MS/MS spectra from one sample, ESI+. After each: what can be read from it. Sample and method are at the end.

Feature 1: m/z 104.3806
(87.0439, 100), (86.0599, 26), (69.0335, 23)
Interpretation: Unknown. The spectrum may be mixed. Retention 9.2 min. Collision energy 40.

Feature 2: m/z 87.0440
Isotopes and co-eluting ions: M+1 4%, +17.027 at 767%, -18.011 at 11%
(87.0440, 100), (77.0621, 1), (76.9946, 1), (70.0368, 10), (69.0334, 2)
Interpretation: Mass differences fit H2O to 69.0334. The ion is C4H7O2+. Retention 9.2 min. Collision energy 40.

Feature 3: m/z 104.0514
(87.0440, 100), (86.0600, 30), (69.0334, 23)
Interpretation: No confident match or formula. The spectrum may be mixed. Retention 9.2 min. Collision energy 40.

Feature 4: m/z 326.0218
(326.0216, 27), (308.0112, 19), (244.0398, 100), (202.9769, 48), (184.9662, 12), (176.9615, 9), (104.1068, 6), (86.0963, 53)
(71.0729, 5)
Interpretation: Mass differences fit H2O to 308.0112. Fragments with one fitting formula: 104.1068 C5H14NO+, 86.0963 C5H12N+. Retention 9.2 min. Collision energy 40.

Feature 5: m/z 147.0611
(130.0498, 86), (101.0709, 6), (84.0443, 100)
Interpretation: Unassigned. The spectrum may be mixed. Retention 9.2 min. Collision energy 40.

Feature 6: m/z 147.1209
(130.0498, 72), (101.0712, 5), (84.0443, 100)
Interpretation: The ion is C7H16NO2+. What was isolated is the M+1 isotope of that ion. The spectrum may be mixed. Retention 9.2 min. Collision energy 40.

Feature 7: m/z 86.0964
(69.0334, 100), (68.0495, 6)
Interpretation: The ion is C5H12N+. May be an in-source fragment. Much of the strong signal is not assigned to this ion. The spectrum may be mixed. Retention 9.2 min. Collision energy 40.

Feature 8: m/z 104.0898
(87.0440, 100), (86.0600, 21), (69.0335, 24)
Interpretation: Unassigned. The spectrum may be mixed. Retention 9.2 min. Collision energy 40.

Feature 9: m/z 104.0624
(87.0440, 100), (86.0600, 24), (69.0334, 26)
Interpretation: Unassigned. The spectrum may be mixed. Retention 9.1 min. Collision energy 40.

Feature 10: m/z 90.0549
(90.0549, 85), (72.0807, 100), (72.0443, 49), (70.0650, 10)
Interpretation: Mass differences fit H2O to 72.0443. The ion is C3H8NO2+. May be an in-source fragment. Retention 9.3 min. Collision energy 40.

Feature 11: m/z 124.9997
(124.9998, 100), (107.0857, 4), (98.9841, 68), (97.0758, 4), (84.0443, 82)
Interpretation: The ion is C2H6O4P+. A better scan would help confirm this. Retention 9.2 min. Collision energy 40.

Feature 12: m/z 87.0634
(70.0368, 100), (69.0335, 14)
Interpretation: Mass differences fit NH3 to 70.0368. The ion is C4H8NO+. What was isolated is the M+1 isotope of that ion. The spectrum may be mixed. Retention 9.1 min. Collision energy 40.

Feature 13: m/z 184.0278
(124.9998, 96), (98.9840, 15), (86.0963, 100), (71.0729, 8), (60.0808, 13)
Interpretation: Fragments with one fitting formula: 60.0808 C3H10N+. The spectrum may be mixed. Retention 9.3 min. Collision energy 40.

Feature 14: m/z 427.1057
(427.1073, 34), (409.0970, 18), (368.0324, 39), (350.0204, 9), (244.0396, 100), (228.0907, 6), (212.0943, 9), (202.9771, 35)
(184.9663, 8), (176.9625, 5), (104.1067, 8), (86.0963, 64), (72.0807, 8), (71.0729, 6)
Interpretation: Mass differences fit C3H9N to 368.0324. Fragments with one fitting formula: 104.1067 C5H14NO+, 86.0963 C5H12N+, 72.0807 C4H10N+. Retention 9.2 min. Collision energy 40.

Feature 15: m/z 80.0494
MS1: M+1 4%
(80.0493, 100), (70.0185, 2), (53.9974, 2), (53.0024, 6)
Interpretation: Tentative composition C5H6N+. Retention 9.2 min. Collision energy 40.

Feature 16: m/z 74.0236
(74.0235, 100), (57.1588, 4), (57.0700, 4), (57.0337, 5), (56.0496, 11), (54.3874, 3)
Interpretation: The ion is C2H4NO2+. May be an in-source fragment. Retention 9.3 min. Collision energy 40.

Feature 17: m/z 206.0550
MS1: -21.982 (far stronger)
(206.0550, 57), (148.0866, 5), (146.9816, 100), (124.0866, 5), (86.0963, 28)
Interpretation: Mass differences fit C3H9N to 146.9816. [M+Na]+ of C5H14NO4P, probably Phosphocholine, C[N+](C)(C)CCOP(=O)([O-])O. Class: Organic phosphoric acids and derivatives. Retention 9.2 min. Collision energy 40.
Candidates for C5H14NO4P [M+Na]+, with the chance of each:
- Phosphocholine, C[N+](C)(C)CCOP(=O)([O-])O, p=88%
- other, p=12%

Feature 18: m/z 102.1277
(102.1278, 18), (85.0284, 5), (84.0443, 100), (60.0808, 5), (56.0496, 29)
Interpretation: The ion is C6H16N+. Much of the strong signal is not assigned to this ion. The spectrum may be mixed. Retention 9.2 min. Collision energy 40.

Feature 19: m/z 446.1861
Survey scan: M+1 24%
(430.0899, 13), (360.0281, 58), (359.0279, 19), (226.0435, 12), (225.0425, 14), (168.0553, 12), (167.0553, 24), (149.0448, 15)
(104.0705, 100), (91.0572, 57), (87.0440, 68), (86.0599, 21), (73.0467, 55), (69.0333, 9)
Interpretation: Fragments with one fitting formula: 168.0553 C10H6N3+, 104.0705 C4H10NO2+, 87.0440 C4H7O2+, 86.0599 C4H8NO+, 69.0333 C4H5O+. Retention 9.2 min. Collision energy 40.

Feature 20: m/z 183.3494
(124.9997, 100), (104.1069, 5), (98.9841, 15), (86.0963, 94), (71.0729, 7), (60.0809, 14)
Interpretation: Unassigned. Retention 9.2 min. Collision energy 40.

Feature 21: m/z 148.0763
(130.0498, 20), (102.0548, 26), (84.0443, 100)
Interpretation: Unassigned. The spectrum may be mixed. Retention 9.1 min. Collision energy 40.

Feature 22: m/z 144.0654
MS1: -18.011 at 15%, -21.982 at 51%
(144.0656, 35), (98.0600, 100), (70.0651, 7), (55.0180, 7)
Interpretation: Mass differences fit CH2O2 to 98.0600. C6H10NO3+; most likely C6H9NO3 as [M+H]+. No structure assigned. Retention 9.3 min. Collision energy 40.
Candidates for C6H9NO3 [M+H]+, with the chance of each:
- O=C1CCCC(C(=O)O)N1, p=14%
- 2-methyl-3-oxopyrrolidine-2-carboxylic acid, CC1(C(=O)O)NCCC1=O, p=8%
- [(2R)-1-methyl-5-oxopyrrolidin-2-yl] formate, CN1C(=O)CCC1OC=O, p=5%
- other, p=73%

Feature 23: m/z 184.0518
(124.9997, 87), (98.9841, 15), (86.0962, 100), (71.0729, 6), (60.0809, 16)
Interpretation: Not annotated. The spectrum may be mixed. Retention 9.2 min. Collision energy 40.

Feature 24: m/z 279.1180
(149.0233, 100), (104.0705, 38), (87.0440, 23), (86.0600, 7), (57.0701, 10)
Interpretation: Fragments with one fitting formula: 104.0705 C4H10NO2+, 87.0440 C4H7O2+, 86.0600 C4H8NO+, 57.0701 C4H9+. Retention 9.2 min. Collision energy 40.

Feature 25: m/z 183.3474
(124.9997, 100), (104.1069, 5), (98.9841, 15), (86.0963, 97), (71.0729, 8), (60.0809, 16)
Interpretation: No annotation. Retention 9.2 min. Collision energy 40.

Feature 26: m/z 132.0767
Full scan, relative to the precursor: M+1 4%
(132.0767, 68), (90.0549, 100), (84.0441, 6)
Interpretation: [M+H]+ of C4H9N3O2, probably Creatine, CN(CC(=O)O)C(=N)N. Retention 9.1 min. Collision energy 40.
Candidates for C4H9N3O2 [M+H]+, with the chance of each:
- Creatine, CN(CC(=O)O)C(=N)N, p=85%
- other, p=15%

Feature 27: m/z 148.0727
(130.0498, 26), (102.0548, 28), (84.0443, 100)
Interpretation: Fragments with one fitting formula: 102.0548 C4H8NO2+, 84.0443 C4H6NO+. The spectrum may be mixed. Retention 9.1 min. Collision energy 40.

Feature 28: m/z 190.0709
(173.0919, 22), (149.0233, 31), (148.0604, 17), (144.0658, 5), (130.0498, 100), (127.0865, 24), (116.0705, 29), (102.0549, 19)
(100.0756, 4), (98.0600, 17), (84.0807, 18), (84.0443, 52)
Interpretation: Mass differences fit C2H2O to 148.0604, C2H4O2 to 130.0498, C2H2O3 to 116.0705. [M+H]+ of C7H11NO5, probably N-acetyl-dl-glutamic acid, CC(=O)NC(CCC(=O)O)C(=O)O. Retention 9.1 min. Collision energy 40.
Candidates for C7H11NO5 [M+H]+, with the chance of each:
- N-acetyl-dl-glutamic acid, CC(=O)NC(CCC(=O)O)C(=O)O, p=72%
- other, p=28%

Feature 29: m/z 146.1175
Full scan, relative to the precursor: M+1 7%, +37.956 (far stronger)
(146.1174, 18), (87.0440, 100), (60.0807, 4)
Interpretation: Mass differences fit C3H9N to 87.0440. Assigned ions: 87.0440 C4H7O2+, 60.0807 C3H10N+. [M]+ of C7H16NO2; a weak lead is Acetylcholine, CC(=O)OCC[N+](C)(C)C or something close to it. Retention 9.2 min. Collision energy 40.
Candidates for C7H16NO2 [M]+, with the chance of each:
- Acetylcholine, CC(=O)OCC[N+](C)(C)C, p=36%
- Deoxycarnitine, C[N+](C)(C)CCCC(=O)O, p=5%
- other, p=59%

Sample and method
Acquired on: Thermo Q Exactive HF-X Orbitrap
Study design: Untargeted metabolomics of mouse cortex and hippocampus compares normal daily sleep, rebound sleep after gentle sleep deprivation, and sickness sleep after LPS injection. All samples were collected at the same time of day to remove circadian effects.
Method: data-dependent MS/MS, positive mode
Run type: pooled QC
Sample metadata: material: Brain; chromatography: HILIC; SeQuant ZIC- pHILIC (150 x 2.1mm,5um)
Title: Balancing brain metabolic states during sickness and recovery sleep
